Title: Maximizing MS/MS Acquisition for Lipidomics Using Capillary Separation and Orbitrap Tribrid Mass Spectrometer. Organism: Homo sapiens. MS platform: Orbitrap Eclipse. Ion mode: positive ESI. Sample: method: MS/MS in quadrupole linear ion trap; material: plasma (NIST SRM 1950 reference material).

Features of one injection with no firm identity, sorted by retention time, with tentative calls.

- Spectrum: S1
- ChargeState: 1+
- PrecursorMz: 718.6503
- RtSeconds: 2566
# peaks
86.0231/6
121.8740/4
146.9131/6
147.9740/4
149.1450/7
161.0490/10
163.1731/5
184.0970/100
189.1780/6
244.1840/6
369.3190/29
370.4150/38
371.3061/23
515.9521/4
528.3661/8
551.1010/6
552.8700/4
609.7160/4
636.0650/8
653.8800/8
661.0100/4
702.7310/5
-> The ion is C49H84NO2+. A better scan would help confirm this. Much of the strong signal is not assigned to this ion.

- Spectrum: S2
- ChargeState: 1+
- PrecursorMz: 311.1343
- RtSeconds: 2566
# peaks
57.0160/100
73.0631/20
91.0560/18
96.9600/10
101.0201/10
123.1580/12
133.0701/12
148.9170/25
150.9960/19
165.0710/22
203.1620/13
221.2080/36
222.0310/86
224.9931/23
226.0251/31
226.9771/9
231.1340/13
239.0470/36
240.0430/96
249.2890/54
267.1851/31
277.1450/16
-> Likely siloxane background ion. A better scan would help confirm this.

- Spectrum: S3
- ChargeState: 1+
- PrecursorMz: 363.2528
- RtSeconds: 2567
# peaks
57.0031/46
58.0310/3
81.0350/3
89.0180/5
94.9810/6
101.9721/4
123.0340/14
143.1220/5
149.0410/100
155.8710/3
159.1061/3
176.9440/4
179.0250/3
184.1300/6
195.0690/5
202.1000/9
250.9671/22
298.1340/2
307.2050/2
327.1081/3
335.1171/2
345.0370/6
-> The ion is C22H35O4+. A better scan would help confirm this. Much of the strong signal is not assigned to this ion.

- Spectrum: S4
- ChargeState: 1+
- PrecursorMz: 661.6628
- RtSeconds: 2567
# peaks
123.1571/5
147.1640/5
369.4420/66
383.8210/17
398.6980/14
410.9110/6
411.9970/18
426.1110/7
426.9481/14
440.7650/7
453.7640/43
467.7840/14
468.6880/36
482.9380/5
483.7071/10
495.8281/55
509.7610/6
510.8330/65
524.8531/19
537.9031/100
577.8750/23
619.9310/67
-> Likely inorganic or metal-containing ion.

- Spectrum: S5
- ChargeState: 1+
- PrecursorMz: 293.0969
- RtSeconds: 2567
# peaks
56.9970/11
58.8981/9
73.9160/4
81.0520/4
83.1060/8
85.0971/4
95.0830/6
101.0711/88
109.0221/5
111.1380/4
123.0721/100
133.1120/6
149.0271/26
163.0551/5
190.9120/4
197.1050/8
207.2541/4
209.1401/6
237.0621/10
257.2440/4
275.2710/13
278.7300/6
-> Unassigned.

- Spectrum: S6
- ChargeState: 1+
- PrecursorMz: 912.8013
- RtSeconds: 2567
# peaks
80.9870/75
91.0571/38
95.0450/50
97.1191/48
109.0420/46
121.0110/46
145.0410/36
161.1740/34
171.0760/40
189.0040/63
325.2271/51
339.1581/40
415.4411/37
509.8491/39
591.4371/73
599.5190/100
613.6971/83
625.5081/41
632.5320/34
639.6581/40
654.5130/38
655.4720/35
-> Best ion formula, uncertain: C58H106NO6+. Much of the strong signal is not assigned to this ion.

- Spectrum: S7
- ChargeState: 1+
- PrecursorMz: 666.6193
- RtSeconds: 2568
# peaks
81.0451/2
111.1341/2
121.1320/2
135.0990/7
147.1640/11
149.1440/4
161.1140/11
175.1371/5
189.2030/3
203.2141/3
215.2141/3
217.2460/2
219.2290/2
229.2401/3
233.2401/4
243.1880/5
247.2581/3
257.1891/3
259.2550/4
273.2830/2
287.3050/3
369.3720/100 [C24H49O2+]
-> Likely the lipid CE 18:2 (C45H76O2, [M+NH4]+). A better scan would help confirm this.

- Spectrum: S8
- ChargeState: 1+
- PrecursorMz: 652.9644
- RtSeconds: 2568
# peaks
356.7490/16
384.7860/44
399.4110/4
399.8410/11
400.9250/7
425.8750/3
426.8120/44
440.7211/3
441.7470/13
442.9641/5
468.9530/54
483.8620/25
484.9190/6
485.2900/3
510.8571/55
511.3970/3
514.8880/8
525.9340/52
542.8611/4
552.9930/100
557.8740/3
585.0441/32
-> Likely inorganic or metal-containing ion.

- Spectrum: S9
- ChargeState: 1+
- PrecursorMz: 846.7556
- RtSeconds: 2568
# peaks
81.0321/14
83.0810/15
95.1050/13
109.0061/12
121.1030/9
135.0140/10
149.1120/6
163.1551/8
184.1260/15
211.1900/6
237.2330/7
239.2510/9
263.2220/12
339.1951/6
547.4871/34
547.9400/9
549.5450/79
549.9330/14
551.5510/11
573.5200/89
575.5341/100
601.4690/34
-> Best ion formula, uncertain: C53H100NO6+.

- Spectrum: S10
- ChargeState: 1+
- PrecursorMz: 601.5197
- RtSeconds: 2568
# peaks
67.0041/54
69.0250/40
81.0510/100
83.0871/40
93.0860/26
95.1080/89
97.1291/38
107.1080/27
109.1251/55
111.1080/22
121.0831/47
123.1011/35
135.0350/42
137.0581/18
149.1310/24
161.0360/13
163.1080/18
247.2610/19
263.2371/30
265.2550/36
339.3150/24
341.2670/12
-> Best ion formula, uncertain: C39H69O4+.

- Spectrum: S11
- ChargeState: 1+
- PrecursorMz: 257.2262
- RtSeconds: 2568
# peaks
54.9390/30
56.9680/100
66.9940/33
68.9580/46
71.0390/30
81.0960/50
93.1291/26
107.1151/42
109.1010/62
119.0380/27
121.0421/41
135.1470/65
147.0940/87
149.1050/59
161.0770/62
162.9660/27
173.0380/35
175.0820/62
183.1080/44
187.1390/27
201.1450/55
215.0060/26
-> Unassigned.

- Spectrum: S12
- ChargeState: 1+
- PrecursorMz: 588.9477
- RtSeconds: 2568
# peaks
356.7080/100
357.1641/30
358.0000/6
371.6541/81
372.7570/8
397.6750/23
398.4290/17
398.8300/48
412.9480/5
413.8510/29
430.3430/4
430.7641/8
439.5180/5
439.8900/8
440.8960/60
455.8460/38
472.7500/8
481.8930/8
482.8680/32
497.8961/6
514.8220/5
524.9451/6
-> Likely inorganic or metal-containing ion.

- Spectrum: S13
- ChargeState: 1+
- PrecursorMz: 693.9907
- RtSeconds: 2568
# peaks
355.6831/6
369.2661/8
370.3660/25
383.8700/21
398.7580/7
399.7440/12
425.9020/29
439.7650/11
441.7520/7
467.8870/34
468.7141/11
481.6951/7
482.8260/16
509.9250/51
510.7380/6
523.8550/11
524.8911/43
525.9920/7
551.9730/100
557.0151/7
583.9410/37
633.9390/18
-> Likely inorganic or metal-containing ion.

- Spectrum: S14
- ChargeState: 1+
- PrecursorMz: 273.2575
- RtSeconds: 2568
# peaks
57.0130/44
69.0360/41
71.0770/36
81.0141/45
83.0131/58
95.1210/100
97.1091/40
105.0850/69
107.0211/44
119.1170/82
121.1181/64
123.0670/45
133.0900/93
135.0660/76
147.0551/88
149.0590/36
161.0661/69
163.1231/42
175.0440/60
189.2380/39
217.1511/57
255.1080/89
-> No confident match or formula.

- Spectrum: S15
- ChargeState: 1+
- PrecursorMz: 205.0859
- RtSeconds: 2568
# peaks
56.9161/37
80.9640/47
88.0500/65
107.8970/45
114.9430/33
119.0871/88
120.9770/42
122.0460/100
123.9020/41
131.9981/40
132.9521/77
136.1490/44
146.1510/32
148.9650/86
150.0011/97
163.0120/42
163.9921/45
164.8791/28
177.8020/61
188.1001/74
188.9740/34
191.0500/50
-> Best ion formula, uncertain: C12H13O3+. Much of the strong signal is not assigned to this ion.

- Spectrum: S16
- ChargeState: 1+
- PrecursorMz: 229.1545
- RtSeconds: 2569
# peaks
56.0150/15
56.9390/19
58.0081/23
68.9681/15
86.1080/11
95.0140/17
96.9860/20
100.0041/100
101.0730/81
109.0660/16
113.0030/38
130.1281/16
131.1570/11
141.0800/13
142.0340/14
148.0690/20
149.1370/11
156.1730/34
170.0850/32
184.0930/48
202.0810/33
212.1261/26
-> Best ion formula, uncertain: C11H21N2O3+. A better scan would help confirm this. Much of the strong signal is not assigned to this ion.

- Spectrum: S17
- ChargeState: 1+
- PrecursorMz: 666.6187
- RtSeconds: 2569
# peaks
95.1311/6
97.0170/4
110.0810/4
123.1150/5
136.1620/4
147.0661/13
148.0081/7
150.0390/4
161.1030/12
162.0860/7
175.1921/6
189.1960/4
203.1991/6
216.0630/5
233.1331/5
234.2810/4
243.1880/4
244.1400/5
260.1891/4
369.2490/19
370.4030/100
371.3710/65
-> The ion is C45H80NO2+. A better scan would help confirm this. Much of the strong signal is not assigned to this ion.

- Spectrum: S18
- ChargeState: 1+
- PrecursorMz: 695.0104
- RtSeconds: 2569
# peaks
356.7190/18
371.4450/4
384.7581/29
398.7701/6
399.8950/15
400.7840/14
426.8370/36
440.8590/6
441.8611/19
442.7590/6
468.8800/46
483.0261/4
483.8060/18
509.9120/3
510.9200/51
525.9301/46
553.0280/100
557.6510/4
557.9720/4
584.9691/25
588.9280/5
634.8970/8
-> Likely inorganic or metal-containing ion.

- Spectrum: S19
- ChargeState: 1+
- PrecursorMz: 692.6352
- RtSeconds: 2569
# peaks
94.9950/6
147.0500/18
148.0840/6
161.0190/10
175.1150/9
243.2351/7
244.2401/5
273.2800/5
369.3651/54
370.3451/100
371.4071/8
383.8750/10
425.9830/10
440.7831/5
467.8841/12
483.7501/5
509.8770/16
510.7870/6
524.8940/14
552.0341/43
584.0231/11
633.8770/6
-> Best ion formula, uncertain: C47H82NO2+. A better scan would help confirm this. Much of the strong signal is not assigned to this ion.

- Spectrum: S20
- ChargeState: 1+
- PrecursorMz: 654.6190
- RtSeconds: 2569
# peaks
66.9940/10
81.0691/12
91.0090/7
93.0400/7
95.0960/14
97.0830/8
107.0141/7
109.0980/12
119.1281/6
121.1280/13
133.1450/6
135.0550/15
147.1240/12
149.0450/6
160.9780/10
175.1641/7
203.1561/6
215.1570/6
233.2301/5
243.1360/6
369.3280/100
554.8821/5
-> The ion is C44H80NO2+. A better scan would help confirm this. Much of the strong signal is not assigned to this ion.

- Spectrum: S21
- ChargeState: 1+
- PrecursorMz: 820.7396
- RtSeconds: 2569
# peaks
86.0210/7
95.1170/13
104.0850/6
109.0690/9
121.0571/7
123.1020/9
184.0621/100
239.2941/6
313.1830/7
521.0031/4
521.4420/40 [C32H59NO4+•]
523.4960/36
523.8920/4
535.3570/5
547.5320/56
549.5110/40
563.7430/5
575.4860/24
576.0010/6
577.6420/7
603.5630/8
761.5760/7
-> Best ion formula, uncertain: C51H98NO6+.

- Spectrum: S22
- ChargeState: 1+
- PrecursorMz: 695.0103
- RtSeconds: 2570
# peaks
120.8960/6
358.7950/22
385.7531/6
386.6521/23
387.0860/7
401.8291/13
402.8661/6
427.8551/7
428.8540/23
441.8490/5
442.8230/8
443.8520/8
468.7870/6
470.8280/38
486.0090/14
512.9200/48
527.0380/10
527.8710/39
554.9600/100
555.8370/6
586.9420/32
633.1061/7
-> Likely inorganic or metal-containing ion.
